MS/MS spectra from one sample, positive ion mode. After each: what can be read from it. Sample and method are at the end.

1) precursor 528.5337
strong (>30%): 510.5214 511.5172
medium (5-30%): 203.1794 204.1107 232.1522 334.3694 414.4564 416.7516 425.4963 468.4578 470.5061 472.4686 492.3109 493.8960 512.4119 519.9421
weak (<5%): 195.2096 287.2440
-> Ion formula probably C33H70NO3+. A better scan would help confirm this. Eluted at 3893 s.

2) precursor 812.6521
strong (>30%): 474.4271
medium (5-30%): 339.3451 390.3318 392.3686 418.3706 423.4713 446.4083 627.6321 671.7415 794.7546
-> Composition C47H91NO7P+; not identified further. A better scan would help confirm this. Eluted at 3887 s.

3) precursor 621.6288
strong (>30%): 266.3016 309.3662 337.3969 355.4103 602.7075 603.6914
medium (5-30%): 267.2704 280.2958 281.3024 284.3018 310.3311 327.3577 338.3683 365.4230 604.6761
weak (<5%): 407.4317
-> Composition C40H81N2O2+; not identified further. A better scan would help confirm this. Some main peaks are unassigned, so the spectrum may be mixed. Eluted at 3891 s.

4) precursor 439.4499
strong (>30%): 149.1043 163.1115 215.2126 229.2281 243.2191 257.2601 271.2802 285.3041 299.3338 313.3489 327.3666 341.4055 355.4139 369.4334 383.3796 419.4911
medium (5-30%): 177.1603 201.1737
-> Composition C29H59O2+; not identified further. A better scan would help confirm this. Some main peaks are unassigned, so the spectrum may be mixed. Eluted at 3892 s.

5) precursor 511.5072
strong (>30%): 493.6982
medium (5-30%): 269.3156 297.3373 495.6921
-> Composition C33H67O3+; not identified further. A better scan would help confirm this. Eluted at 3894 s.

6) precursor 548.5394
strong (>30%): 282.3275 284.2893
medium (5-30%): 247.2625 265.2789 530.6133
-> A weak lead: Cer 36:1;O2, C36H71NO3, [M+H-H2O]+. Some main peaks are unassigned, so the spectrum may be mixed. Eluted at 3873 s.

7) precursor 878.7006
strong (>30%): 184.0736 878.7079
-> Ion C52H97NO7P+, likely [M+H]+ of C52H96NO7P; structure open. A better scan would help confirm this. Eluted at 3882 s.
Assigned peaks: 184.0736 = C5H15NO4P+; 878.7079 = C52H97NO7P+ (precursor)

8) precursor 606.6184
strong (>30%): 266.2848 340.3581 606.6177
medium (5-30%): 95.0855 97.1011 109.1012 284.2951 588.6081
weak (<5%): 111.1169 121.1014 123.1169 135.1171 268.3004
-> A weak lead: Cer 40:0;O2, C40H81NO3, [M+H-H2O]+. Eluted at 3870 s.
Assigned peaks: 95.0855 = C7H11+; 97.1011 = C7H13+; 109.1012 = C8H13+; 111.1169 = C8H15+; 121.1014 = C9H13+; 123.1169 = C9H15+; 135.1171 = C10H15+; 266.2848 = C18H36N+; 268.3004 = C18H38N+; 284.2951 = C18H38NO+; 340.3581 = C22H46NO+; 588.6081 = C40H78NO+ (H2O lost); 606.6177 = C40H80NO2+ (precursor)

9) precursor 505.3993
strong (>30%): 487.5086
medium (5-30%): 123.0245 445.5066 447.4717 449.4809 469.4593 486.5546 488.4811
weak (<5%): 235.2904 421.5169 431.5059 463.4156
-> Ion formula probably C30H53N2O4+. A better scan would help confirm this. Eluted at 3878 s.

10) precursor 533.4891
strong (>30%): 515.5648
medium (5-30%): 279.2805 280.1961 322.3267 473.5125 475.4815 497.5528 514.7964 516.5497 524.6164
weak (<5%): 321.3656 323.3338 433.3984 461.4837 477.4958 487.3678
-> Composition C33H66NaO3+; not identified further. Another ion of the same compound would help confirm this. Eluted at 3889 s.

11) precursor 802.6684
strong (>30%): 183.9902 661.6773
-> Ion formula probably C46H93NO7P+. A better scan would help confirm this. Eluted at 3881 s.

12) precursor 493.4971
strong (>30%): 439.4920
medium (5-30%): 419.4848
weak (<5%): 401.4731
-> Ion formula probably C33H65O2+. A better scan would help confirm this. Some main peaks are unassigned, so the spectrum may be mixed. Eluted at 3888 s.

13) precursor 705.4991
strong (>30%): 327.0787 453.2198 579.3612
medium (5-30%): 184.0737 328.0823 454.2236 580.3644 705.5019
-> Ion formula probably C45H70O4P+. Eluted at 3889 s.
Assigned peaks: 327.0787 = C18H16O4P+; 453.2198 = C27H34O4P+; 579.3612 = C36H52O4P+ (C9H18 lost); 705.5019 = C45H70O4P+ (precursor)
Ranked candidates for C45H69O4P [M+H]+: tris(2-nonylphenyl) phosphate, CCCCCCCCCc1ccccc1OP(=O)(Oc1ccccc1CCCCCCCCC)Oc1ccccc1CCCCCCCCC 0.09; tris[2-(7-methyloctyl)phenyl] phosphate, CC(C)CCCCCCc1ccccc1OP(=O)(Oc1ccccc1CCCCCCC(C)C)Oc1ccccc1CCCCCCC(C)C 0.07; tris(4-nonylphenyl) phosphate, CCCCCCCCCc1ccc(OP(=O)(Oc2ccc(CCCCCCCCC)cc2)Oc2ccc(CCCCCCCCC)cc2)cc1 0.07; CCCCCCC(C)(C)c1ccc(OP(=O)(Oc2ccc(C(C)(C)CCCCCC)cc2)Oc2ccc(C(C)(C)CCCCCC)cc2)cc1 (in silico) 0.04; something else 0.73

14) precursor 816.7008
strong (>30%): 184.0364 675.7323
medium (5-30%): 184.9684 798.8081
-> Ion formula probably C47H96N2O6P+. What was isolated is the M+1 isotope of that ion. Eluted at 3884 s.

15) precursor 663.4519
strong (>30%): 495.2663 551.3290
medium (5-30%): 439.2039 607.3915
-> [M+H]+ of C42H63O4P; probably Tris(2,4-di-tert-butylphenyl)phosphate, CC(C)(C)c1ccc(OP(=O)(Oc2ccc(C(C)(C)C)cc2C(C)(C)C)Oc2ccc(C(C)(C)C)cc2C(C)(C)C)c(C(C)(C)C)c1 or a near isomer. Eluted at 3870 s.
Assigned peaks: 439.2039 = C26H32O4P+; 495.2663 = C30H40O4P+ (C12H24 lost); 551.3290 = C34H48O4P+ (C8H16 lost); 607.3915 = C38H56O4P+ (C4H8 lost)
Ranked candidates for C42H63O4P [M+H]+: Tris(2,4-di-tert-butylphenyl)phosphate, CC(C)(C)c1ccc(OP(=O)(Oc2ccc(C(C)(C)C)cc2C(C)(C)C)Oc2ccc(C(C)(C)C)cc2C(C)(C)C)c(C(C)(C)C)c1 0.40; tris(3,5-ditert-butylphenyl) phosphate, CC(C)(C)c1cc(OP(=O)(Oc2cc(C(C)(C)C)cc(C(C)(C)C)c2)Oc2cc(C(C)(C)C)cc(C(C)(C)C)c2)cc(C(C)(C)C)c1 0.04; something else 0.56

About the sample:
Sample origin: Homo sapiens
MS platform: LTQ Orbitrap Velos
Study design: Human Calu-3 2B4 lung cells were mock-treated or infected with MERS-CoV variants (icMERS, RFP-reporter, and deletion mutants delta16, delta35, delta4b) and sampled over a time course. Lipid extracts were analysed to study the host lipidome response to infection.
Run details: material: Calu-3 2B4 cells; treatment: icMERS-CoV infection; method: lipidomics, positive mode; time: 7 hours
Title: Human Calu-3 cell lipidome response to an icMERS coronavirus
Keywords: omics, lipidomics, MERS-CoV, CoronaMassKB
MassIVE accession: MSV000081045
